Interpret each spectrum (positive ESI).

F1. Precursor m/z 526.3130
60.081 10 C3H10N+
86.097 32 C5H12N+
104.107 84 C5H14NO+
125.000 17 C2H6O4P+
184.073 100 C5H15NO4P+
526.313 63 C24H49NO9P+ (precursor)
Call: Tentatively the lipid PC 16:0;O (C24H48NO9P, [M+H]+). Confidence 0.91. Energy setting: 27.5.

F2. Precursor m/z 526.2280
105.070 9 C8H9+
133.064 15 C9H9O+
137.059 8 C8H9O2+
149.059 8 C9H9O2+
150.067 6
151.075 6 C9H11O2+
165.091 14 C10H13O2+
167.070 11 C9H11O3+
177.054 7 C10H9O3+
193.086 100 C11H13O3+
209.080 19 C11H13O4+
211.096 79 C11H15O4+
Call: Likely formula C25H32O11 ([M+NH4]+, ion C25H36NO11+). Confidence 0.82. Energy setting: 27.5.

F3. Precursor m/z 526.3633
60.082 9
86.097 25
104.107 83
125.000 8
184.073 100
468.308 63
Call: Low-mass fragments fit 104.107 C5H14NO+, 86.097 C5H12N+, 60.082 C3H10N+. Energy setting: 27.5.

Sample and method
Organism listed for the study: Oryza sativa
MS platform: Q Exactive
Data set: Reference metabolome of Oryza sativa, several tissues, redundant spectra removed
